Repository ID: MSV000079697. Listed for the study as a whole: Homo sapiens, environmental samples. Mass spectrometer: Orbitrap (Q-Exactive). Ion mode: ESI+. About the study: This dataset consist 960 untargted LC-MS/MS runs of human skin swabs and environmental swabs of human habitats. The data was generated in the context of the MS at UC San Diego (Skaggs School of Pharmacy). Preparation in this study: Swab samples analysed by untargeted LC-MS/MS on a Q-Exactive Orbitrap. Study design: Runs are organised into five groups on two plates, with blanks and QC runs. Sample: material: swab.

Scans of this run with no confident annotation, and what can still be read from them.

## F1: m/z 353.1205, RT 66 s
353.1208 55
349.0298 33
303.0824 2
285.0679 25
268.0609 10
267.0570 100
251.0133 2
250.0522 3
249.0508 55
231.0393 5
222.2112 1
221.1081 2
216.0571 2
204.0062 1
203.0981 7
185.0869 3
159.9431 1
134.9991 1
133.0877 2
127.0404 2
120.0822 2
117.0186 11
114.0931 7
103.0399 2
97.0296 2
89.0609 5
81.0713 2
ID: Best ion formula, uncertain: C15H22NaO8+. A better scan would help confirm this. Much of the strong signal is not assigned to this ion.

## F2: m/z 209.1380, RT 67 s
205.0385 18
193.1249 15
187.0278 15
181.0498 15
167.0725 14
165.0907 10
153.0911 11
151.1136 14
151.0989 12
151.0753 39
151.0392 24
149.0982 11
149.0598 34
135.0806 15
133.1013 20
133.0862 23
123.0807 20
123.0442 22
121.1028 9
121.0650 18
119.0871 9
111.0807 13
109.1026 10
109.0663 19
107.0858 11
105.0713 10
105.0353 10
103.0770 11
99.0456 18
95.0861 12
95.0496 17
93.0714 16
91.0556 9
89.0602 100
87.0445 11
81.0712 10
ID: Composition C9H21O5+; not identified further. A better scan would help confirm this. Much of the strong signal is not assigned to this ion.

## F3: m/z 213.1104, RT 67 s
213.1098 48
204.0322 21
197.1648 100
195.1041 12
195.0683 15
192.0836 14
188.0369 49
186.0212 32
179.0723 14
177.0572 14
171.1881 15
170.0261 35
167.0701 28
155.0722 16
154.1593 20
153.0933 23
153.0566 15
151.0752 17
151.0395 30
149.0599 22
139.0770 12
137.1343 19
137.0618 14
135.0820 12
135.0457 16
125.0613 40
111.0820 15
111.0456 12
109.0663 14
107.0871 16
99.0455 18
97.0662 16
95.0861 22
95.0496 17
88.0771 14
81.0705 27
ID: Best ion formula, uncertain: C9H18NaO4+. This spectrum alone may not be enough to confirm it. Much of the strong signal is not assigned to this ion.

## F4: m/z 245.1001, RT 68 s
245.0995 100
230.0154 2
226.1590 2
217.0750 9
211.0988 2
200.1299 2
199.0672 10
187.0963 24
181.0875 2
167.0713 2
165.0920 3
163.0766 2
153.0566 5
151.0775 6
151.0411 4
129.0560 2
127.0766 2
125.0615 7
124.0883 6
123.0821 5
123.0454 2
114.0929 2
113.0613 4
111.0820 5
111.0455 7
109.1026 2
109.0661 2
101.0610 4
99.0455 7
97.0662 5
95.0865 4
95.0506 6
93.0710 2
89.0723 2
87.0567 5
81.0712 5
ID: Best ion formula, uncertain: C9H18NaO6+. Another ion of the same compound would help confirm this.

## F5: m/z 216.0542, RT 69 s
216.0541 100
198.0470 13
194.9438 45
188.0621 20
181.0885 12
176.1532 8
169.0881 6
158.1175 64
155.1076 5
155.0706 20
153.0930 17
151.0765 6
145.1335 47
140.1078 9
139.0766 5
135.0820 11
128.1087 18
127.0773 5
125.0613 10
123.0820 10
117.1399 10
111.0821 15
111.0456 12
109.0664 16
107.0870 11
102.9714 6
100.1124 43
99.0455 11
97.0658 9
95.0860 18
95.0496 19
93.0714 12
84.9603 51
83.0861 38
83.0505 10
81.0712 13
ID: By mass alone: 155.0706 C8H11O3+, 95.0496 C6H7O+, 83.0861 C6H11+.

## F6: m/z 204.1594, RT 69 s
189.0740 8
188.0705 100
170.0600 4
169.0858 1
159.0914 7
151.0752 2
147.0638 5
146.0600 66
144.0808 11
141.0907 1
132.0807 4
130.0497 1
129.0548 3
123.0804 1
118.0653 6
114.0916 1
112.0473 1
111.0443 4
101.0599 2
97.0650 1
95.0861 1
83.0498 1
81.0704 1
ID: Best ion formula, uncertain: C10H22NO3+. A better scan would help confirm this. Much of the strong signal is not assigned to this ion.

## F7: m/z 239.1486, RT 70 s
239.1524 11
234.0690 4
223.1359 3
223.0960 5
221.0837 4
217.9631 4
216.0542 16
195.1230 14 C8H19O5+ (loss of C2H4O)
194.9472 3
193.0883 3
181.0491 5
179.0724 4
177.1124 5 C8H17O4+ (loss of C2H6O2)
167.0722 3
151.0982 3
151.0771 3
147.0825 3
135.0821 4
134.0909 3
133.0860 44
123.0819 3
121.0665 3
111.0821 4
109.0663 4
107.0719 3
105.0350 3
99.0819 3
99.0456 5
97.0662 4
95.0868 3
95.0497 8 C6H7O+
93.0712 3
90.0636 5
89.0602 100 C4H9O2+
87.0455 4
84.9603 6
ID: Tentatively pentaethylene glycol, OCCOCCOCCOCCOCCO or a related isomer (C10H22O6, [M+H]+). A better scan would help confirm this. Confidence 0.59.
Possible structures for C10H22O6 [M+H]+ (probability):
  pentaethylene glycol, OCCOCCOCCOCCOCCO, p=0.38
  not listed, p=0.62

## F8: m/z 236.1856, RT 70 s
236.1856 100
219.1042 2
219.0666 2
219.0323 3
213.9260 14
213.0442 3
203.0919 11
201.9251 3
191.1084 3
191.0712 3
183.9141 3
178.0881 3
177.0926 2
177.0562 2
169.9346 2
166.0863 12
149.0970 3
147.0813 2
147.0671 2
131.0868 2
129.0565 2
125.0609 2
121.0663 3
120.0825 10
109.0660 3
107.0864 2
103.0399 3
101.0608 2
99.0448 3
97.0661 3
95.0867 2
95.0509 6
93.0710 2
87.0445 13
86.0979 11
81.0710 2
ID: Best ion formula, uncertain: C11H26NO4+. Another ion of the same compound would help confirm this.
